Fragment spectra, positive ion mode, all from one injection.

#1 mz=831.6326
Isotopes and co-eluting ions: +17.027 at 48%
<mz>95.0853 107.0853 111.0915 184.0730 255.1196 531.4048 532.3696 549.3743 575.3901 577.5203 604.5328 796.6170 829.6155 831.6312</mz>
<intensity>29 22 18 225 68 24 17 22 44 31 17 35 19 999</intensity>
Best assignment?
Low-mass fragments fit 111.0915 C6H11N2+, 107.0853 C8H11+, 95.0853 C7H11+. tR 8.8 min. Energy setting: 35.

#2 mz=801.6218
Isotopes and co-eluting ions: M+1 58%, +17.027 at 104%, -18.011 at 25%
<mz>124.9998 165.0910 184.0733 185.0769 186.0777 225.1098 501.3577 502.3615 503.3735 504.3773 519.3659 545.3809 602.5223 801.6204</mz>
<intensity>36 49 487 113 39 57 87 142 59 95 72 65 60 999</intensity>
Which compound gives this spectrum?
[M+H]+ of C45H86NO8P; a weak lead is CCCCCC=CCC=CCCCCCCCC(=O)OC(COC(=O)CCCCCCCCCCCCCCCCCCC)COP(=O)(O)OCCN(C)C or something close to it. Likely class: Glycerophospholipids. What was isolated is the M+1 isotope of that ion. tR 8.8 min. Energy setting: 35.

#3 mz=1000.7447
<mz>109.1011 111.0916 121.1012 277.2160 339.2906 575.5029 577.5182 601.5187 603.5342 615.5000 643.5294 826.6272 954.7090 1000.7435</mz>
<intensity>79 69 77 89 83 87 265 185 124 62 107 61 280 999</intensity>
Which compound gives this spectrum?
Low-mass fragments fit 111.0916 C6H11N2+, 109.1011 C8H13+. The spectrum may be mixed. tR 8.8 min. Energy setting: 35.

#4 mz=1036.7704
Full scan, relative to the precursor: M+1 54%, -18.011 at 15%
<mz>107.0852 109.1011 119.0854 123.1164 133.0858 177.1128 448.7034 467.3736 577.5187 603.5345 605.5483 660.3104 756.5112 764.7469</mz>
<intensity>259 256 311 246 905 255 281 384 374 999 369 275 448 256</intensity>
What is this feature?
Low-mass fragments fit 123.1164 C9H15+, 119.0854 C9H11+, 109.1011 C8H13+, 107.0852 C8H11+. tR 8.8 min. Energy setting: 35.

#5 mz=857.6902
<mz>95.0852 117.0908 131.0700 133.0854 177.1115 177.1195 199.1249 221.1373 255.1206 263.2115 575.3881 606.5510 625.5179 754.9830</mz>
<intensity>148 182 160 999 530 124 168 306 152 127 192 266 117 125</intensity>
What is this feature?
Low-mass fragments fit 95.0852 C7H11+. The spectrum may be mixed. tR 8.8 min. Energy setting: 35.

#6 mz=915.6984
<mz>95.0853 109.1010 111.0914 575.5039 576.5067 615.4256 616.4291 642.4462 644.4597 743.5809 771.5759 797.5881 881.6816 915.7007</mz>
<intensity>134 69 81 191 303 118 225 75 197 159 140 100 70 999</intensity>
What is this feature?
Low-mass fragments fit 111.0914 C6H11N2+, 109.1010 C8H13+, 95.0853 C7H11+. tR 8.8 min. Energy setting: 35.

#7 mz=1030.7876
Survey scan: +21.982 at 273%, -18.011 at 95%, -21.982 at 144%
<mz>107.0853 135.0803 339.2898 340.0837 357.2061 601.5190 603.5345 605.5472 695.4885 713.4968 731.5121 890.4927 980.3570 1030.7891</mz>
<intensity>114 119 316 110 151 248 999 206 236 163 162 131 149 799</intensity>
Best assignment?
Low-mass fragments fit 135.0803 C9H11O+, 107.0853 C8H11+. tR 8.8 min. Energy setting: 35.

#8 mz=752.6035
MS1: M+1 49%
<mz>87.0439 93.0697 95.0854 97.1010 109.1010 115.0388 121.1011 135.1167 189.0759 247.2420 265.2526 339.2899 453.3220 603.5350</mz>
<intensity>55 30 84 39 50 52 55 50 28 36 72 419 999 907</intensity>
<label>"C4H7O2+" "" "C7H11+" "" "C8H13+" "C5H7O3+" "" "C10H15+" "" "" "C18H33O+" "C21H39O3+" "C26H45O6+" "C39H71O4+"</label>
Which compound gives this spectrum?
Best ion formula, uncertain: C44H82NO8+. tR 8.8 min. Energy setting: 35.

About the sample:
Species: Homo sapiens
Acquired on: Obitrap ID-X Tribrid
Decomposition stage: Fresh
Method: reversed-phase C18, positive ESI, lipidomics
Time: 2-10 days (fresh, pre-placement)
Clinical group: deceased body donor
Material: tibial bone
Study: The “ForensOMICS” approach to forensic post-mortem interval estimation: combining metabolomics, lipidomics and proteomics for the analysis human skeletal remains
